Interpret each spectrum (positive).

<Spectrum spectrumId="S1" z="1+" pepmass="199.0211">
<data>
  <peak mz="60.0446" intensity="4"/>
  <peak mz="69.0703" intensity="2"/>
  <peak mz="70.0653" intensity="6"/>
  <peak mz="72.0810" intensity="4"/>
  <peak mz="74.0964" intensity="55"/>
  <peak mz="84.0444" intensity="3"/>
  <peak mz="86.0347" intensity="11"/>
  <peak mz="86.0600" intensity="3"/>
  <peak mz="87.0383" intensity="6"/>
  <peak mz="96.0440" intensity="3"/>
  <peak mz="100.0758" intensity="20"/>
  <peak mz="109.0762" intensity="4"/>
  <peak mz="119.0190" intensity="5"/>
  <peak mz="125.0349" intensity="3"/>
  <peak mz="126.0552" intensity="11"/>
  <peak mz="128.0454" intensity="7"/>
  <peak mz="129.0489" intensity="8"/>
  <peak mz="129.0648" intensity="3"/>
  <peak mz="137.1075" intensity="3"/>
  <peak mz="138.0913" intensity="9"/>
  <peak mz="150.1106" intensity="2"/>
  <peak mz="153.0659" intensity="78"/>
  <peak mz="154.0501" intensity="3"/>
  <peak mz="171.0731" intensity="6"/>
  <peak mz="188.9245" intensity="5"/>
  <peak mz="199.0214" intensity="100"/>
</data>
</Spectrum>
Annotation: Composition C6H8NaO6+; not identified further. Another ion of the same compound would help confirm this. RT 2.5 min.

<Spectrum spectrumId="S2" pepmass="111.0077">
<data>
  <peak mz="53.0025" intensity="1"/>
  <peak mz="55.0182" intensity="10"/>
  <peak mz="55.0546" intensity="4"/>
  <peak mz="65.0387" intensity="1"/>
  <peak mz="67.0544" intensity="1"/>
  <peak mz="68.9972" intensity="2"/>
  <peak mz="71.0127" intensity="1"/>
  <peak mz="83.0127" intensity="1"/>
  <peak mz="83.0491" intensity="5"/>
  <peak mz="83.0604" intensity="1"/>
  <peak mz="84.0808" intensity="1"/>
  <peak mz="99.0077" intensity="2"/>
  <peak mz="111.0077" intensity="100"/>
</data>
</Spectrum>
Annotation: Best ion formula, uncertain: C5H3O3+. RT 2.5 min.
Fragment ions: 111.0077: C5H3O3+ precursor | 83.0127: C4H3O2+ loss of CO | 68.9972: C3HO2+ loss of C2H2O | 55.0182: C3H3O+ loss of C2O2 | 53.0025: C3HO+ loss of C2H2O2

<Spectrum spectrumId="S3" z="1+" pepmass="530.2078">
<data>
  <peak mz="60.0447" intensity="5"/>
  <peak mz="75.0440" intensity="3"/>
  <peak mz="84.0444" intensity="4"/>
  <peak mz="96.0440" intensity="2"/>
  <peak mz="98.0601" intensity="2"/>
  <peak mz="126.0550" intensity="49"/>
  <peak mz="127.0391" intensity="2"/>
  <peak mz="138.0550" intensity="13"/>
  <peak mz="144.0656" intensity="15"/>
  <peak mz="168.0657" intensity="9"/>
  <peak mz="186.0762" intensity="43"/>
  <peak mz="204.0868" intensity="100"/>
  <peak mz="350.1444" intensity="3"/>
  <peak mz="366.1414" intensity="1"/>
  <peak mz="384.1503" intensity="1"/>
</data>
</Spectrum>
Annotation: C20H36NO15+; most likely C20H35NO15 as [M+H]+. No structure assigned. RT 2.5 min.
Fragment ions: 204.0868: C8H14NO5+ | 186.0762: C8H12NO4+ | 168.0657: C8H10NO3+ | 144.0656: C6H10NO3+ | 138.0550: C7H8NO2+ | 126.0550: C6H8NO2+ | 84.0444: C4H6NO+ | 60.0447: C2H6NO+
Candidates for C20H35NO15 [M+H]+, with the chance of each: Glycan A-Trisaccharide, CC(=O)NC1C(OC2C(O)C(CO)OC(O)C2OC2OC(C)C(O)C(O)C2O)OC(CO)C(O)C1O: 21% | globo-H, CC(=O)NC1C(O)OC(CO)C(O)C1OC1OC(CO)C(O)C(O)C1OC1OC(C)C(O)C(O)C1O: 10% | Glycan Le-X Trisaccharide, CC(=O)NC1C(O)OC(CO)C(OC2OC(CO)C(O)C(O)C2O)C1OC1OC(C)C(O)C(O)C1O: 5% | Glycan Le-A Trisaccharide, CC(=O)NC1C(O)OC(CO)C(OC2OC(C)C(O)C(O)C2O)C1OC1OC(CO)C(O)C(O)C1O: 4% | none of these: 60%

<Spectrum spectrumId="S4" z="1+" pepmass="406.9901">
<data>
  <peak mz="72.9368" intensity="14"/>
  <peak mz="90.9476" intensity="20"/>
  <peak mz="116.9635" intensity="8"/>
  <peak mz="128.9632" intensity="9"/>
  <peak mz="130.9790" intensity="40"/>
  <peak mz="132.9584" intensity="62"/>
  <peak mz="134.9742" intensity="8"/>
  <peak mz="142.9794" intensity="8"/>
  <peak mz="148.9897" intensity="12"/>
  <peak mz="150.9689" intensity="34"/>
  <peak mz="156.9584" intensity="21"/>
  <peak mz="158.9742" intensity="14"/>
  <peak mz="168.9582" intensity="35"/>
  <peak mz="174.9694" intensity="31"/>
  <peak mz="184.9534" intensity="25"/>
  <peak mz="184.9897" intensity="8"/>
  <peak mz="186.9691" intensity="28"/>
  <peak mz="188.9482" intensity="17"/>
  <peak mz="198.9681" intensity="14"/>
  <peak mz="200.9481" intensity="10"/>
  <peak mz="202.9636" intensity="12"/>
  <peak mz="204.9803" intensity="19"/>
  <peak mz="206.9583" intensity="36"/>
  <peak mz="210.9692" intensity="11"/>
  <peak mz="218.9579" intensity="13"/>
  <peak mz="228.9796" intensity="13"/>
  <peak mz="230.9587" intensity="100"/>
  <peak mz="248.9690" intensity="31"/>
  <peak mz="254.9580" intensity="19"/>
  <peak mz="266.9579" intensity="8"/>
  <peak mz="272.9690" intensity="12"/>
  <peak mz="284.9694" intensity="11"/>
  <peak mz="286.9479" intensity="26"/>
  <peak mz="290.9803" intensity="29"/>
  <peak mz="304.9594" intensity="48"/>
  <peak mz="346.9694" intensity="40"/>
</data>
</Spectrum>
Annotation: Reads as inorganic or metal-containing ion. RT 2.5 min.

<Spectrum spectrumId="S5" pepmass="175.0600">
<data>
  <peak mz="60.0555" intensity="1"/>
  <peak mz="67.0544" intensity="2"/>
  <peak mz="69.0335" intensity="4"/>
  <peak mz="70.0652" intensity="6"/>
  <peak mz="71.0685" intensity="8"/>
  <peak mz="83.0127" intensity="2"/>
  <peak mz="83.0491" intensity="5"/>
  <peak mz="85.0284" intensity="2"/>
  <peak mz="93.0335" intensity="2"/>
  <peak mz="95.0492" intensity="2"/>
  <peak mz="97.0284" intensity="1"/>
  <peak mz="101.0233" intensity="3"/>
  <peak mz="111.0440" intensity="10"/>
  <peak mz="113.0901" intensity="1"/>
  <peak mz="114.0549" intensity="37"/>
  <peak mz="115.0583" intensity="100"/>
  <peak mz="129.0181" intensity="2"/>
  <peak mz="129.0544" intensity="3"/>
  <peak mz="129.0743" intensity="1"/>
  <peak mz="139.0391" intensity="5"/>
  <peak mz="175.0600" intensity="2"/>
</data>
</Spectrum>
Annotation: Best ion formula, uncertain: C7H11O5+. Some main peaks are unassigned, so the spectrum may be mixed. RT 2.6 min.

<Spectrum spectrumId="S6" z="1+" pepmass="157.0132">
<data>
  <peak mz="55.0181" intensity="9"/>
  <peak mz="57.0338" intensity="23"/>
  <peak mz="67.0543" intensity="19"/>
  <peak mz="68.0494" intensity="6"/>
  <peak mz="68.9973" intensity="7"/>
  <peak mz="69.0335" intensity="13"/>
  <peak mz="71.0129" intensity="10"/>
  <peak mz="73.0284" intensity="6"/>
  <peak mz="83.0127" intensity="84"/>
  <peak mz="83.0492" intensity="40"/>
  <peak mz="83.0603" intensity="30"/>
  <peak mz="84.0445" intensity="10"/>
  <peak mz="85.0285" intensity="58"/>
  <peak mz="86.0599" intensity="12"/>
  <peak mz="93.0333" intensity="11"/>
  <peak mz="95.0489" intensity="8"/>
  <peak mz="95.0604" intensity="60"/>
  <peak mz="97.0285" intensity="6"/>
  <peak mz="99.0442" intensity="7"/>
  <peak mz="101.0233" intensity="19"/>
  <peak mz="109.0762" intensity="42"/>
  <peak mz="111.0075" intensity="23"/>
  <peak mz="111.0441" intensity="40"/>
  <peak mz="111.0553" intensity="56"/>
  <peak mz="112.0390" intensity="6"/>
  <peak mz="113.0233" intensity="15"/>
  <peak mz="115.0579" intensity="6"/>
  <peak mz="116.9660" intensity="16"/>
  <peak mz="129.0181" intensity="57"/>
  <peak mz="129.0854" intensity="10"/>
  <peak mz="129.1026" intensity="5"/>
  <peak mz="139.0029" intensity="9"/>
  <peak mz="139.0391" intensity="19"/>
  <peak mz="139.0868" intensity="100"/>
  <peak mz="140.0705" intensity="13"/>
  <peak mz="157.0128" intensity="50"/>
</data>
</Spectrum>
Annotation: Best ion formula, uncertain: C6H5O5+. RT 2.6 min.

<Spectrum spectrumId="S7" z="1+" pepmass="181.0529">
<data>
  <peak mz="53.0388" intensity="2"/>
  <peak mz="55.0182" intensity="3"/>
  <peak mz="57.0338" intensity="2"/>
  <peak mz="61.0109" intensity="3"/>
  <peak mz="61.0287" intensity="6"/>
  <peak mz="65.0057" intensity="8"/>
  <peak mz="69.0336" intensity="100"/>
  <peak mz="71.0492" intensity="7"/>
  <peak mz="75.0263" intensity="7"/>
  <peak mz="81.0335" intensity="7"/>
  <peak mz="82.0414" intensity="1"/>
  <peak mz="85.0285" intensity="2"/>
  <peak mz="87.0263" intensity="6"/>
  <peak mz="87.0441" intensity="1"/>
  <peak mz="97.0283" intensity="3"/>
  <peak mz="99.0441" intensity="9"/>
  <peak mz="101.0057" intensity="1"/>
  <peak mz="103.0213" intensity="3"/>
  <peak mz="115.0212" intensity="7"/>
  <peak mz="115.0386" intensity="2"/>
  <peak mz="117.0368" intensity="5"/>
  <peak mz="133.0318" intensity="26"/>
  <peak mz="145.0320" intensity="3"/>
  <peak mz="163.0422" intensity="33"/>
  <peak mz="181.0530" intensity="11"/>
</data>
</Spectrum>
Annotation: C6H13O4S+; most likely C6H12O4S as [M+H]+. No structure assigned. RT 2.6 min.
Fragment ions: 181.0530: C6H13O4S+ precursor | 163.0422: C6H11O3S+ loss of H2O | 133.0318: C5H9O2S+ loss of CH4O2 | 117.0368: C5H9OS+ loss of CH2O2 + H2O | 115.0212: C5H7OS+ loss of CH6O3 | 99.0441: C5H7O2+ loss of CH6O2S | 87.0263: C4H7S+ loss of C2H6O4 | 81.0335: C5H5O+ | 75.0263: C3H7S+ | 71.0492: C4H7O+ | 69.0336: C4H5O+ | 65.0057: CH5OS+ | 61.0287: C2H5O2+

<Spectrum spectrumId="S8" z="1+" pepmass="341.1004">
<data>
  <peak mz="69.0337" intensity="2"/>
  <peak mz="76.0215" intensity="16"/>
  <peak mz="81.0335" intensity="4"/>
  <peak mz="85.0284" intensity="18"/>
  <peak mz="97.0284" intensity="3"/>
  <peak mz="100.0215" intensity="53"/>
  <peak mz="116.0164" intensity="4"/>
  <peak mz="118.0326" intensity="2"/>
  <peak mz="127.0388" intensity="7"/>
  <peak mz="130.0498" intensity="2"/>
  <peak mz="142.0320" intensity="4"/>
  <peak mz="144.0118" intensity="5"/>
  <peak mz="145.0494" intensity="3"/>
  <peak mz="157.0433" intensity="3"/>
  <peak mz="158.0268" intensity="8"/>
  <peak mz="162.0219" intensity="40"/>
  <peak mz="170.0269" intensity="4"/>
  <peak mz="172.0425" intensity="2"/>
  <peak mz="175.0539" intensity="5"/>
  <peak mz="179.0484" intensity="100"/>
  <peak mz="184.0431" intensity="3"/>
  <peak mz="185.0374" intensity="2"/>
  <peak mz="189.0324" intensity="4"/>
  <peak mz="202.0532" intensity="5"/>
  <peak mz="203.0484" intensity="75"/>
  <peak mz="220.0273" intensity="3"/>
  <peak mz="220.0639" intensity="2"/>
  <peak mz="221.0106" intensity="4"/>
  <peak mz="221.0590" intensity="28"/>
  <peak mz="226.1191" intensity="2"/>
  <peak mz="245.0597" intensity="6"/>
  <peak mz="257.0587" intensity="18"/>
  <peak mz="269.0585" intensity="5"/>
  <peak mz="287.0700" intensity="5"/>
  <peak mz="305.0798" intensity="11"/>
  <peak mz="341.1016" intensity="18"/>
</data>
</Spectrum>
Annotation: C11H21N2O8S+; most likely C11H20N2O8S as [M+H]+. No structure assigned. RT 2.7 min.
Fragment ions: 341.1016: C11H21N2O8S+ precursor | 305.0798: C11H17N2O6S+ loss of 2 H2O | 287.0700: C11H15N2O5S+ loss of 3 H2O | 269.0585: C11H13N2O4S+ loss of H8O4 | 257.0587: C10H13N2O4S+ loss of CH8O4 | 245.0597: C9H13N2O4S+ loss of C2H8O4 | 221.0590: C7H13N2O4S+ | 203.0484: C7H11N2O3S+ | 202.0532: C8H12NO3S+ | 189.0324: C6H9N2O3S+ | 179.0484: C5H11N2O3S+ | 175.0539: C6H11N2O2S+ | 170.0269: C7H8NO2S+ | 162.0219: C5H8NO3S+ | 158.0268: C6H8NO2S+ | 144.0118: C5H6NO2S+ | 142.0320: C6H8NOS+ | 127.0388: C6H7O3+ | 100.0215: C4H6NS+ | 85.0284: C4H5O2+ | 81.0335: C5H5O+ | 76.0215: C2H6NS+

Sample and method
Sample origin: Homo sapiens
Preparation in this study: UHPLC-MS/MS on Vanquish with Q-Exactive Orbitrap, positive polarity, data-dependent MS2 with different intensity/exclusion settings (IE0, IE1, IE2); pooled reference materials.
Treatment: nonsmokers
Material: urine
Method: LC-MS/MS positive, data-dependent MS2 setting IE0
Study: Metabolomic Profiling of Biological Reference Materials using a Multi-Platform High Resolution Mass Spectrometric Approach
Keywords: Metabolomics, Biofluid
